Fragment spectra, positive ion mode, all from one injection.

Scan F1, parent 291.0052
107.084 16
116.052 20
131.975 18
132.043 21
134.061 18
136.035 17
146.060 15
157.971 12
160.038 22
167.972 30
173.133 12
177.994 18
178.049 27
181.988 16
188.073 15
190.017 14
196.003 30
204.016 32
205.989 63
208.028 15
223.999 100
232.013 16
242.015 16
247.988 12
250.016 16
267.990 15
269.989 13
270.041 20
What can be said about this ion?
Likely metal adduct ion. Confidence 0.54. RT = 1.9 min

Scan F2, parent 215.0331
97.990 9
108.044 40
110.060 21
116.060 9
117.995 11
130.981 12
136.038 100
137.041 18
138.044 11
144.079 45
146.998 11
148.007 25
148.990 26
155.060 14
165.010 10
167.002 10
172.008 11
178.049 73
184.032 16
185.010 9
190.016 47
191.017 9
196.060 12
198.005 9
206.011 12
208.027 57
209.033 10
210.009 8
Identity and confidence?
Reads as calcium adduct ion (CaC6H11N2O4+). Confidence 0.74. RT = 2.0 min

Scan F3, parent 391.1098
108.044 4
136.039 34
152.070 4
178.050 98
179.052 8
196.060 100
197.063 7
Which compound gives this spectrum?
The ion at 196.060 would be the monomer if this is a proton-bound dimer. Ranked ion formulas (unconfirmed): C13H19N4O10+ (score 0.10, explains 100%). RT = 2.2 min

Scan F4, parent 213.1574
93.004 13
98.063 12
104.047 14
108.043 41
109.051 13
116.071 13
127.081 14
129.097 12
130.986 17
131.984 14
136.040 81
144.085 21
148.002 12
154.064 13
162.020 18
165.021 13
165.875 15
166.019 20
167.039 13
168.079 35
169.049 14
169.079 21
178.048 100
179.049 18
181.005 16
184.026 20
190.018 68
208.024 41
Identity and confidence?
No annotation. RT = 2.2 min

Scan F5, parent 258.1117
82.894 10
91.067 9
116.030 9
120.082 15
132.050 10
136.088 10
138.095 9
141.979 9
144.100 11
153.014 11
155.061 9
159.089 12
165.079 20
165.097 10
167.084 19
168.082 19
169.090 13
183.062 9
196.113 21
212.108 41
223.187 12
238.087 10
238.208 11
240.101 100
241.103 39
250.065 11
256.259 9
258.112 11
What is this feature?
Composition C15H16NO3+; not identified further. This scan alone may not settle the call. RT = 2.7 min

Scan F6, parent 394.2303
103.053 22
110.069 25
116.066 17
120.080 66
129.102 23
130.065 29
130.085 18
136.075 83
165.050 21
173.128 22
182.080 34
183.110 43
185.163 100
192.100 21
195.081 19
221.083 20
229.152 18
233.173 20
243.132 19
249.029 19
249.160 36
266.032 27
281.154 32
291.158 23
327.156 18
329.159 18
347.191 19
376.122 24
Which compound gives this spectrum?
Low-mass fragments fit 130.065 C9H8N+, 120.080 C8H10N+. RT = 3.0 min

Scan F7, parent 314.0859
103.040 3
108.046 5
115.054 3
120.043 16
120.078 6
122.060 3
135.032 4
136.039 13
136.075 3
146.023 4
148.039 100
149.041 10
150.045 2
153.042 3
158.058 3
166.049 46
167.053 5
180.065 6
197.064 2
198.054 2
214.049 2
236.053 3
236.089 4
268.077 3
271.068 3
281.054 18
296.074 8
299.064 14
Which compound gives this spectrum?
Ranked ion formulas (unconfirmed): C14H20NO3S2+ (score 0.12, explains 86%). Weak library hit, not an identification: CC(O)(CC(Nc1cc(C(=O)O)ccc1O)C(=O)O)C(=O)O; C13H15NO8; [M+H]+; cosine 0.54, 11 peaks. RT = 3.0 min

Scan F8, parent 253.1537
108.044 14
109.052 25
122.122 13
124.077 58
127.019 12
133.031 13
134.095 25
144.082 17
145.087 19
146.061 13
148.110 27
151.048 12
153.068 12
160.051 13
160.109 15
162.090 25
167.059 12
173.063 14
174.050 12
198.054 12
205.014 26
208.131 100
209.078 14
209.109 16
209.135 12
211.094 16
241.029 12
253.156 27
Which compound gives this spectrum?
Losses from the precursor: CH3NO to 208.131, C3H9NO2 to 162.090. Low-mass fragments fit 134.095 C9H12N+. RT = 3.4 min

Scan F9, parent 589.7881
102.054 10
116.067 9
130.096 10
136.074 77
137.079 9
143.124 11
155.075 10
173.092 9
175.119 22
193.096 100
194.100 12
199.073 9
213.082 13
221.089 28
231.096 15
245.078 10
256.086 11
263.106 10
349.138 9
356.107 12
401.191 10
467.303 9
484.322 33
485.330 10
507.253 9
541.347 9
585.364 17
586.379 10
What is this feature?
Low-mass fragments fit 130.096 C5H12N3O+, 102.054 C4H8NO2+. RT = 3.4 min

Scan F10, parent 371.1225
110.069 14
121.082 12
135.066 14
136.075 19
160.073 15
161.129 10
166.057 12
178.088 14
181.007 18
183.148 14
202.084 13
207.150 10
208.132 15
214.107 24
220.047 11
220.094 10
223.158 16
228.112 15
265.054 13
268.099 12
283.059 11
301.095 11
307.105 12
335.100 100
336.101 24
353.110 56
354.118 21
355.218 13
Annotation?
Tentative composition C19H19N2O6+. RT = 3.8 min

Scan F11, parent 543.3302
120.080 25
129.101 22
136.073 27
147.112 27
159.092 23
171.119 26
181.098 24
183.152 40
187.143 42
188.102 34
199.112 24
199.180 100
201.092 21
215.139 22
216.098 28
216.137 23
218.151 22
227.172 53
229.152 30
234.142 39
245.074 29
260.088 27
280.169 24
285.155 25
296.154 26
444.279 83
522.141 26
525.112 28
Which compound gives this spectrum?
Low-mass fragments fit 120.080 C8H10N+. RT = 3.9 min

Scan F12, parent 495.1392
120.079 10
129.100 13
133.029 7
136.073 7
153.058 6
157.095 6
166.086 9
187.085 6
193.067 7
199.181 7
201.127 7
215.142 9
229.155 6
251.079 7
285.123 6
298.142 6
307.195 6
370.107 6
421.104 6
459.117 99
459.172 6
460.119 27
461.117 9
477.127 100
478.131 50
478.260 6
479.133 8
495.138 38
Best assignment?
Losses from the precursor: H2O to 477.127, 2 H2O to 459.117. RT = 4.0 min

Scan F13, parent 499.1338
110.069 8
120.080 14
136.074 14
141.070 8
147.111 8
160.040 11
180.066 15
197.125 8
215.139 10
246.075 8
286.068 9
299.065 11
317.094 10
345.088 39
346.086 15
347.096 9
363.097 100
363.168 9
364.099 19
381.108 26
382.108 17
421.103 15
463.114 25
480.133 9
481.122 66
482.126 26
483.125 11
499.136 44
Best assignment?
Losses from the precursor: H2O to 481.122, 2 H2O to 463.114. Low-mass fragments fit 147.111 C6H15N2O2+, 141.070 C11H9+, 120.080 C8H10N+. Ranked ion formulas (unconfirmed): C22H24N2NaO10+ (score 0.17, explains 87%). RT = 4.1 min

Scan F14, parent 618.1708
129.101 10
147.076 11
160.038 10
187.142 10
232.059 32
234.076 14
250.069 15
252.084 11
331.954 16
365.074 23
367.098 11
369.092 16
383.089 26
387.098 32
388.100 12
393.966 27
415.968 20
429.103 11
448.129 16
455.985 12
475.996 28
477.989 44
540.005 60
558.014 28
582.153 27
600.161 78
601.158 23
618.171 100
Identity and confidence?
Losses from the precursor: H2O to 600.161. Low-mass fragments fit 147.076 C5H11N2O3+. RT = 4.4 min

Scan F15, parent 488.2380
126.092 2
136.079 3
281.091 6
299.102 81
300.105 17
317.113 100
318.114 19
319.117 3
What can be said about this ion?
Tentative composition C25H34N3O7+. This ion alone may not settle the call. Confidence 0.53. RT = 4.7 min.
Fragment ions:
- 281.091 = C16H13N2O3+
- 299.102 = C16H15N2O4+
- 317.113 = C16H17N2O5+

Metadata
Listed for the study as a whole: Homo sapiens, Rattus norvegicus
Acquired on: maXis
Preparation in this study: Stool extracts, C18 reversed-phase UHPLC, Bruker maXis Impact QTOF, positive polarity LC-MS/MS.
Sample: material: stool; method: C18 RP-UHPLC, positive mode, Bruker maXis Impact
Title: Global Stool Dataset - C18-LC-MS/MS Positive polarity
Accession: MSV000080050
